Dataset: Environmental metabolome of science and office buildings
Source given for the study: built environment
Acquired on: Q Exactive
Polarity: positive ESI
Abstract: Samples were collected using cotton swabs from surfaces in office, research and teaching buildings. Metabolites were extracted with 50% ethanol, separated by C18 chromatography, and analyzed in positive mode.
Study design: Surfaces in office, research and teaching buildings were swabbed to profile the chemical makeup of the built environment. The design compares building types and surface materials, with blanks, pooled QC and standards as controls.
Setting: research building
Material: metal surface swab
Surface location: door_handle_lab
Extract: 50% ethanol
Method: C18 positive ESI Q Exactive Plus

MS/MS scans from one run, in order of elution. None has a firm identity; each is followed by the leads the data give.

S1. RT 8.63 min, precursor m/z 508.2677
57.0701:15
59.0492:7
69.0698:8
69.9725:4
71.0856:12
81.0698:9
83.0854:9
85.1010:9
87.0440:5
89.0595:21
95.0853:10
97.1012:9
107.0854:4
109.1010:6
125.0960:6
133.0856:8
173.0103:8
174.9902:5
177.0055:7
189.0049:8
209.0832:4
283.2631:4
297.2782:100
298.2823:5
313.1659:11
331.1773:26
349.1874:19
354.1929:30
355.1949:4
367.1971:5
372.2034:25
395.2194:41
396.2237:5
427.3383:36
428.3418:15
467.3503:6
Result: Small ions: 133.0856 C6H13O3+, 125.0960 C8H13O+, 109.1010 C8H13+, 97.1012 C7H13+, 95.0853 C7H11+, 89.0595 C4H9O2+, 87.0440 C4H7O2+, 85.1010 C6H13+, 83.0854 C6H11+, 81.0698 C6H9+, 71.0856 C5H11+, 69.0698 C5H9+, 59.0492 C3H7O+, 57.0701 C4H9+. Often a marker: 89.0595 (polyethylene glycol unit); isomers are possible.

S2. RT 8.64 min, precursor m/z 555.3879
55.0545:1 <C4H7+>
57.0337:1 <C3H5O+>
57.0702:5 <C4H9+>
59.0494:5 <C3H7O+>
67.0543:1 <C5H7+>
69.0698:1 <C5H9+>
71.0856:4 <C5H11+>
73.0648:1 <C4H9O+>
81.0698:2 <C6H9+>
83.0854:2 <C6H11+>
85.1011:3 <C6H13+>
87.0441:3 <C4H7O2+>
89.0596:11
95.0855:2 <C7H11+>
97.1011:2 <C7H13+>
99.0437:1 <C5H7O2+>
101.0597:12 <C5H9O2+>
109.1011:2 <C8H13+>
111.0439:1 <C6H7O2+>
117.0907:2 <C6H13O2+>
133.0857:6
171.1378:1 <C10H19O2+>
173.0803:1 <C8H13O4+>
177.1122:1
199.1323:3 <C11H19O3+>
222.9908:1
227.2003:1 <C14H27O2+>
241.0020:1
311.2947:5 <C20H39O2+>
312.2989:1
401.1987:4
427.3385:2
434.2671:1
442.2242:2
475.2923:1
555.3859:100 <precursor>
Result: Best ion formula, uncertain: C31H55O8+. This ion alone may not settle the call. Confidence 0.74.

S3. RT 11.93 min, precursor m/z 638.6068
57.0701:2
283.2627:100 <C18H35O2+>
283.2939:4
284.2660:17
311.2938:89 <C20H39O2+>
312.2972:9
483.2379:2
638.6089:41 <precursor>
Result: Best ion formula, uncertain: C40H80NO4+. Confidence 0.85.
